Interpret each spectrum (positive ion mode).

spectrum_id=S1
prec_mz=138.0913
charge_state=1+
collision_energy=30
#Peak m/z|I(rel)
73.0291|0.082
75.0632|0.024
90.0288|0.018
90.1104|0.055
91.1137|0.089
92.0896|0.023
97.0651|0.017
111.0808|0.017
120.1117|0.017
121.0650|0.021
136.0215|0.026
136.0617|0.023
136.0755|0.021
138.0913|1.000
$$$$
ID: C8H12NO+; most likely C8H11NO as [M+H]+. No structure assigned. RT = 10.6 min

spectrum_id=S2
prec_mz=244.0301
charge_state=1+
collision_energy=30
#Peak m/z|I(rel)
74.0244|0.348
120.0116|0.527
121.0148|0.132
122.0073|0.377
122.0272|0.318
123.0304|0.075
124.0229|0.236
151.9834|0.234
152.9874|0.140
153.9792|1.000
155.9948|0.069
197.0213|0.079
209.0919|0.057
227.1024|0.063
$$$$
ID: Ion formula probably C6H14NO5S2+. This ion alone may not settle the call. The spectrum may be mixed. RT = 10.4 min.
Peak assignments: 74.0244: C2H4NO2+; 120.0116: C3H6NO2S+; 122.0272: C3H8NO2S+; 151.9834: C3H6NO2S2+ loss of C3H8O3; 153.9792: C6H4NS2+ loss of H10O5

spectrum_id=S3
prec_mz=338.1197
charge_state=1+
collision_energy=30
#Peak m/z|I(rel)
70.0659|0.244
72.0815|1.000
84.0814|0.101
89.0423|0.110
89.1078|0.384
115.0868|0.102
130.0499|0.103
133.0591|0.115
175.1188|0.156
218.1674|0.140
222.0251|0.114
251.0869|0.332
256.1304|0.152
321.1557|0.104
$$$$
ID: Fragments with one fitting formula: 130.0499 C5H8NO3+, 115.0868 C5H11N2O+, 89.1078 C4H13N2+, 84.0814 C5H10N+, 72.0815 C4H10N+, 70.0659 C4H8N+. No formula scored well. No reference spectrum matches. The spectrum may be mixed. RT = 10.7 min

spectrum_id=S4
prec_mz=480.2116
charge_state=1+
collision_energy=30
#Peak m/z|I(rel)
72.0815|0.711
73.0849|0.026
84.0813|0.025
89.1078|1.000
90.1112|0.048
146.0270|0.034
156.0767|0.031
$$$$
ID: Fragments with one fitting formula: 89.1078 C4H13N2+, 72.0815 C4H10N+. No formula scored well. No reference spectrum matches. RT = 10.7 min

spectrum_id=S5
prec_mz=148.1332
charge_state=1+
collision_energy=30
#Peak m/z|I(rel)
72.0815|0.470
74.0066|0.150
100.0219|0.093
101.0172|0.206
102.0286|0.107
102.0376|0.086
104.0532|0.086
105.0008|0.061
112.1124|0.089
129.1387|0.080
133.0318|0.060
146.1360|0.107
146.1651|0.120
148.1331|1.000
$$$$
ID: C7H18NO2+; most likely C7H17NO2 as [M+H]+. No structure assigned. RT = 10.3 min

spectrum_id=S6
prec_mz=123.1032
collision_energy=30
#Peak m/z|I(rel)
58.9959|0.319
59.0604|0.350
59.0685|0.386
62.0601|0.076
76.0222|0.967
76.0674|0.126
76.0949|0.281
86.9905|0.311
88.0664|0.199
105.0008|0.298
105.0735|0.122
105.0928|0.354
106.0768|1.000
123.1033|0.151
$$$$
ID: Mass differences fit NH3 to 106.0768, H2O to 105.0928, H2O + NH3 to 88.0664. No formula scored well. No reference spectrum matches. RT = 10.3 min

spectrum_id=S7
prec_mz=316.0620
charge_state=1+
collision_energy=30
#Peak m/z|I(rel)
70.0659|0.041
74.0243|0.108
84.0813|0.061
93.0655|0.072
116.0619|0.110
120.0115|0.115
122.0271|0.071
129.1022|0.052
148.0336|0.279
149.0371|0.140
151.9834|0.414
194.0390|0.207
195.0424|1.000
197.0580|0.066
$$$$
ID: Fragments with one fitting formula: 84.0813 C5H10N+, 74.0243 C2H4NO2+. No formula scored well. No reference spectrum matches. RT = 10.5 min

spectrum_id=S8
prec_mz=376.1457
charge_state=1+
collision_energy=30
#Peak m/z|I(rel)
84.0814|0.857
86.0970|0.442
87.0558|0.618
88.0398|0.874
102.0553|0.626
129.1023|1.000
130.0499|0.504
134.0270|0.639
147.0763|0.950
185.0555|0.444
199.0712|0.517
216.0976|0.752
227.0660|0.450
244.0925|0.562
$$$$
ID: [M+H]+ of C13H21N5O8; a weak lead is Asp-Asn-Gln, NC(=O)CCC(NC(=O)C(CC(N)=O)NC(=O)C(N)CC(=O)O)C(=O)O or something close to it. This scan alone may not settle the call. RT = 10.5 min.
Peak assignments: 84.0814: C5H10N+; 86.0970: C5H12N+; 87.0558: C3H7N2O+; 88.0398: C3H6NO2+; 102.0553: C4H8NO2+; 129.1023: C6H13N2O+; 130.0499: C5H8NO3+; 147.0763: C5H11N2O3+; 185.0555: C7H9N2O4+; 199.0712: C8H11N2O4+; 216.0976: C8H14N3O4+; 227.0660: C9H11N2O5+; 244.0925: C9H14N3O5+
Candidates for C13H21N5O8 [M+H]+, with the chance of each: Asp-Asn-Gln, NC(=O)CCC(NC(=O)C(CC(N)=O)NC(=O)C(N)CC(=O)O)C(=O)O: 28%; none of these: 72%

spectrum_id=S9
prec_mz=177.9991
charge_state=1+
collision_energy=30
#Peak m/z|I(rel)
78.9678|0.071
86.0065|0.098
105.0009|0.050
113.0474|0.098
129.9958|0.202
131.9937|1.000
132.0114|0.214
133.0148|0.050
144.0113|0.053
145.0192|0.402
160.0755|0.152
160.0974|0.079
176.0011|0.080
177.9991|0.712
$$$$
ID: Ion formula probably C5H8NO2S2+. RT = 10.4 min.
Peak assignments: 78.9678: CH3S2+ loss of C4H5NO2; 86.0065: C3H4NS+ loss of C2H4O2S; 105.0009: C3H5O2S+ loss of C2H3NS; 129.9958: C4H4NO2S+ loss of CH4S; 131.9937: C4H6NS2+ loss of CH2O2; 132.0114: C4H6NO2S+ loss of CH2S; 144.0113: C5H6NO2S+ loss of H2S; 177.9991: precursor

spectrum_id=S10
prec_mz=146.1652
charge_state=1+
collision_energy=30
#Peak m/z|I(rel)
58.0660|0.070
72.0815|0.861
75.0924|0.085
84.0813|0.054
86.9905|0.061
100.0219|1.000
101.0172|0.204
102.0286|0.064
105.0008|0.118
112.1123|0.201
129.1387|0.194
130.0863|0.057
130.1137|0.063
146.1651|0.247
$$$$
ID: Composition C7H20N3+; not identified further. The spectrum may be mixed. RT = 10.6 min

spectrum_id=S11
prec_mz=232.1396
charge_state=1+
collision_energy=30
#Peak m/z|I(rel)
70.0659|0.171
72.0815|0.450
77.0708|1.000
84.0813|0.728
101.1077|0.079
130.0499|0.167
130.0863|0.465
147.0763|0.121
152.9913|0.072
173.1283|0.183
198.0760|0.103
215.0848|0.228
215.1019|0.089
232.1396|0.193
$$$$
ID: Ion formula probably C8H18N5O3+. The call may need more than this one scan. The spectrum may be mixed. RT = 10.6 min.
Peak assignments: 70.0659: C4H8N+; 72.0815: C4H10N+; 77.0708: C2H9N2O+; 84.0813: C5H10N+; 101.1077: C5H13N2+; 130.0499: C5H8NO3+; 130.0863: C6H12NO2+; 147.0763: C5H11N2O3+ loss of C3H7N3; 232.1396: precursor

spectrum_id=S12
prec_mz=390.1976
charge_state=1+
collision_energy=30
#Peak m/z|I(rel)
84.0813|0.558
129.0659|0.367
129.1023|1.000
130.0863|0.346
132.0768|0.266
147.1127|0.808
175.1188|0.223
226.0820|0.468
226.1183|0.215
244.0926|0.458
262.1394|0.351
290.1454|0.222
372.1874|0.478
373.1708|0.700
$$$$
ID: [M+H]+ of C15H27N5O7; a weak lead is Gln-Asp-Lys, NCCCCC(NC(=O)C(CC(=O)O)NC(=O)C(N)CCC(N)=O)C(=O)O or something close to it. RT = 10.4 min.
Peak assignments: 84.0813: C5H10N+; 129.0659: C5H9N2O2+; 129.1023: C6H13N2O+; 130.0863: C6H12NO2+; 132.0768: C4H10N3O2+; 147.1127: C6H15N2O2+; 175.1188: C6H15N4O2+; 226.0820: C9H12N3O4+; 226.1183: C10H16N3O3+; 244.0926: C9H14N3O5+; 262.1394: C10H20N3O5+; 290.1454: C10H20N5O5+; 372.1874: C15H26N5O6+ loss of H2O; 373.1708: C15H25N4O7+ loss of NH3
Candidates for C15H27N5O7 [M+H]+, with the chance of each: Gln-Asp-Lys, NCCCCC(NC(=O)C(CC(=O)O)NC(=O)C(N)CCC(N)=O)C(=O)O: 26%; none of these: 74%

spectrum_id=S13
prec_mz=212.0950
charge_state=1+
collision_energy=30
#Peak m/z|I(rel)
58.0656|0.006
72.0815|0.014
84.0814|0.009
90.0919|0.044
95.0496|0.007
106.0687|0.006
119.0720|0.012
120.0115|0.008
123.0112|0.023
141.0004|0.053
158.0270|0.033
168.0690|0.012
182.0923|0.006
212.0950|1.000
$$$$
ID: Ion formula probably C7H18NO4S+. Likely class: Organic sulfonic acids and derivatives. RT = 10.4 min.
Peak assignments: 58.0656: C3H8N+; 72.0815: C4H10N+; 84.0814: C5H10N+; 90.0919: C4H12NO+; 95.0496: C6H7O+; 106.0687: C4H12NS+; 123.0112: C3H7O3S+ loss of C4H11NO; 168.0690: C5H14NO3S+ loss of C2H4O; 212.0950: precursor
Candidates for C7H17NO4S [M+H]+, with the chance of each: C[N+](C)(CCO)CCCS(=O)(=O)[O-]: 28%; CCN(CCO)CCCS(=O)(=O)O (in silico): 3%; none of these: 69%

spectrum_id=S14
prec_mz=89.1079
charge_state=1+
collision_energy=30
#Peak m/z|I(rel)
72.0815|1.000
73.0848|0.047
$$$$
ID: C4H13N2+; most likely C4H12N2 as [M+H]+. No structure assigned. Likely class: Organonitrogen compounds. RT = 10.5 min.
Peak assignments: 72.0815: C4H10N+ loss of NH3
Candidates for C4H12N2 [M+H]+, with the chance of each: Putrescine, NCCCCN: 45%; none of these: 55%

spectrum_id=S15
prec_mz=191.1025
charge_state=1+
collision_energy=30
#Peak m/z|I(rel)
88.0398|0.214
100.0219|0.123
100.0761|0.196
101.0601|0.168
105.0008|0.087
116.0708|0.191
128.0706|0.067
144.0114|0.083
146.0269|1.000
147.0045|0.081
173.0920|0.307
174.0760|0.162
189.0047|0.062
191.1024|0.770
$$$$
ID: C7H15N2O4+; most likely C7H14N2O4 as [M+H]+. No structure assigned. Likely class: Carboxylic acids and derivatives. RT = 10.7 min.
Peak assignments: 88.0398: C3H6NO2+; 100.0761: C5H10NO+ loss of C2H5NO3; 101.0601: C5H9O2+ loss of C2H6N2O2; 116.0708: C5H10NO2+ loss of C2H5NO2; 128.0706: C6H10NO2+ loss of CH5NO2; 173.0920: C7H13N2O3+ loss of H2O; 174.0760: C7H12NO4+ loss of NH3; 191.1024: precursor

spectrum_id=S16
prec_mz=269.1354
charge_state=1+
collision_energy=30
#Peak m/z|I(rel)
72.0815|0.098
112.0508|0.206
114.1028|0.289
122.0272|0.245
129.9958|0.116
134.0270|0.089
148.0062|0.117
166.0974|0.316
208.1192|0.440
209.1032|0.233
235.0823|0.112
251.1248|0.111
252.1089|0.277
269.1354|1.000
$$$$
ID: C10H17N6O3+; most likely C10H16N6O3 as [M+H]+. No structure assigned. RT = 10.4 min.
Peak assignments: 72.0815: C4H10N+; 112.0508: C4H6N3O+; 114.1028: C5H12N3+; 166.0974: C8H12N3O+; 208.1192: C9H14N5O+ loss of CH3NO2; 209.1032: C9H13N4O2+ loss of CH4N2O; 251.1248: C10H15N6O2+ loss of H2O; 252.1089: C10H14N5O3+ loss of NH3; 269.1354: precursor

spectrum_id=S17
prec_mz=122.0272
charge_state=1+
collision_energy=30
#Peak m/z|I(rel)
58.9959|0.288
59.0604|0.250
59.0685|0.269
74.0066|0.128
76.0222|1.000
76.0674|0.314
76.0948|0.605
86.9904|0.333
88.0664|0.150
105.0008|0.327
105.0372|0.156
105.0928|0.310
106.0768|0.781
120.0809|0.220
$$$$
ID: Composition C3H8NO2S+; not identified further. May be an in-source fragment. RT = 10.7 min

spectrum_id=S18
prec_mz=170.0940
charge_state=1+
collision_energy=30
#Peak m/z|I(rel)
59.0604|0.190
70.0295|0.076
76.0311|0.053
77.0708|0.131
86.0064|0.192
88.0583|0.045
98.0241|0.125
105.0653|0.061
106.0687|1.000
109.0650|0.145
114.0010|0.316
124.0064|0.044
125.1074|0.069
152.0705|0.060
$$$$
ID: Fragments with one fitting formula: 109.0650 C7H9O+, 98.0241 C4H4NO2+, 77.0708 C2H9N2O+, 70.0295 C3H4NO+, 59.0604 C2H7N2+. No formula scored well. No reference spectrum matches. RT = 10.6 min

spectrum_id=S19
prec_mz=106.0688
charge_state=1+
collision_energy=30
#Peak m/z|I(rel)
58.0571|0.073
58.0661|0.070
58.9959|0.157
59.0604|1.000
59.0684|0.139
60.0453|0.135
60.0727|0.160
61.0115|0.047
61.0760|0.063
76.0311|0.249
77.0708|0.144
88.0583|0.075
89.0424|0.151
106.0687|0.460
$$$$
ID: Composition C4H12NS+; not identified further. This scan alone may not settle the call. Much of the strong signal is not assigned to this ion. RT = 10.6 min

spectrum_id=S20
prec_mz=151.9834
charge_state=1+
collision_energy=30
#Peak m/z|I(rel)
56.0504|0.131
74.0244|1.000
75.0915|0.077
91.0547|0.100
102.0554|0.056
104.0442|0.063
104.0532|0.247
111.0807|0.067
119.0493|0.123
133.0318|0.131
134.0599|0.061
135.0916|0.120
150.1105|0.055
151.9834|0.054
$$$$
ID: Ion formula probably C3H6NO2S2+. This scan alone may not settle the call. RT = 10.5 min.
Peak assignments: 56.0504: C3H6N+ loss of O2S2; 74.0244: C2H4NO2+ loss of CH2S2; 151.9834: precursor
Candidates for C3H5NO2S2 [M+H]+, with the chance of each: O=C(O)C1NCSS1 (in silico): 8%; O=C(O)C1CSSN1 (in silico): 3%; none of these: 89%

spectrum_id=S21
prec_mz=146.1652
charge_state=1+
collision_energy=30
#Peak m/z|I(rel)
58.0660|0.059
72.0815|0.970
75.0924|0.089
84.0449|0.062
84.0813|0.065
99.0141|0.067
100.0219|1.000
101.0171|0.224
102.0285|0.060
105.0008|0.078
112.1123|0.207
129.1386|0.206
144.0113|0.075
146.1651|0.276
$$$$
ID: Composition C7H20N3+; not identified further. The spectrum may be mixed. RT = 10.5 min

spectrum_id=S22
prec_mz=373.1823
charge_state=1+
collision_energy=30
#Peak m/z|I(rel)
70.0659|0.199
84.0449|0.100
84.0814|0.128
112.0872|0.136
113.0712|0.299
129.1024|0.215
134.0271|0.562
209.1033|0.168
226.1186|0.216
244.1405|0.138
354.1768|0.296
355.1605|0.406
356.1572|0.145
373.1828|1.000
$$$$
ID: Mass differences fit NH3 to 356.1572, C5H7NO3 to 244.1405. Fragments with one fitting formula: 113.0712 C5H9N2O+, 84.0814 C5H10N+, 84.0449 C4H6NO+, 70.0659 C4H8N+. No formula scored well. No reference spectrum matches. RT = 10.3 min

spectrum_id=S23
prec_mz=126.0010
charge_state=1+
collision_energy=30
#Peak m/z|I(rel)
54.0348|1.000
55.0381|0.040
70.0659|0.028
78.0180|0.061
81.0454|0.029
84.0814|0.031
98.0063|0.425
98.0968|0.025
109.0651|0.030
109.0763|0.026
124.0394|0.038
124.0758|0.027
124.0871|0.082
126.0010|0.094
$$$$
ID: Ion formula probably C5H4NOS+. This ion alone may not settle the call. RT = 10.3 min.
Peak assignments: 54.0348: C3H4N+ loss of C2OS; 98.0063: C4H4NS+ loss of CO; 126.0010: precursor

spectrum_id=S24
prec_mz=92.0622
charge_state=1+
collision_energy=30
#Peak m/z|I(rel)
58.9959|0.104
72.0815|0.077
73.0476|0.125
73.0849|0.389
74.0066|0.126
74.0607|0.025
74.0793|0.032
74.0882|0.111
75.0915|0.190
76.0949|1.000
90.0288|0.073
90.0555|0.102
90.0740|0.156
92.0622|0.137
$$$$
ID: No formula scored well. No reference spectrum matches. RT = 10.3 min

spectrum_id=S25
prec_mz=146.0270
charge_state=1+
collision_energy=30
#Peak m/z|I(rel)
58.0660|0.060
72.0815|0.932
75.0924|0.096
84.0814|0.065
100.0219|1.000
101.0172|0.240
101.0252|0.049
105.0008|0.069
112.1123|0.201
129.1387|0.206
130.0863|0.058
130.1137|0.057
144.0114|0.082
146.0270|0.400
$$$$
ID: Composition C5H8NO2S+; not identified further. The spectrum may be mixed. RT = 10.5 min

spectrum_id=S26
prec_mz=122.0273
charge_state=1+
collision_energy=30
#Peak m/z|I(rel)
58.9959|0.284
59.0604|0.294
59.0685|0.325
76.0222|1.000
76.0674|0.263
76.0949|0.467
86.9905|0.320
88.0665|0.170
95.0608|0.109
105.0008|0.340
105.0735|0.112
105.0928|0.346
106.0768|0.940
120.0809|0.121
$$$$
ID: [M+H]+ of C3H7NO2S; a weak lead is Cysteine, NC(CS)C(=O)O or something close to it. Much of the strong signal is not assigned to this ion. RT = 10.5 min

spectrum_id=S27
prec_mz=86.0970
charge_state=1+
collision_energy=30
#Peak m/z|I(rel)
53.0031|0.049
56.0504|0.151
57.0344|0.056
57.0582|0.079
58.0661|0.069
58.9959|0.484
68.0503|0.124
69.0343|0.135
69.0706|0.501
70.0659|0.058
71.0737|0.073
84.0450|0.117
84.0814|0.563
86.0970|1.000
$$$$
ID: C5H12N+; most likely C5H11N as [M+H]+. No structure assigned. RT = 10.4 min

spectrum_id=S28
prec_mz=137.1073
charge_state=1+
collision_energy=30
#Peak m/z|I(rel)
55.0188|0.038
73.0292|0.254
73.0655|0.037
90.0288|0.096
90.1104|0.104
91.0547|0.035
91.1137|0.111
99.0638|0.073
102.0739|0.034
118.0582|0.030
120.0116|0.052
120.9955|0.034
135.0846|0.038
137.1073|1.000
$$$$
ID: Ion formula probably C8H13N2+. RT = 10.4 min

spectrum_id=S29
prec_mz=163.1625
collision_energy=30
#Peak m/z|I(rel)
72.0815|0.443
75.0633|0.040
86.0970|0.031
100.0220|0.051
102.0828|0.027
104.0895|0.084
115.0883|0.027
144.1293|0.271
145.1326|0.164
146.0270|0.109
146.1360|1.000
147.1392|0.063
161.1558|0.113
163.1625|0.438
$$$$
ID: Mass differences fit NH3 to 146.1360. No formula scored well. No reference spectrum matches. RT = 10.3 min

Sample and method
Organism or sample type: Mus musculus gut microbiota
Instrument: Thermo Q Exactive Orbitrap
Method: HILIC positive mode
Dose: 4 g/L
Time: 24 h
Treatment: 13C-inulin
Material: culture medium of fecal microbiota
Sample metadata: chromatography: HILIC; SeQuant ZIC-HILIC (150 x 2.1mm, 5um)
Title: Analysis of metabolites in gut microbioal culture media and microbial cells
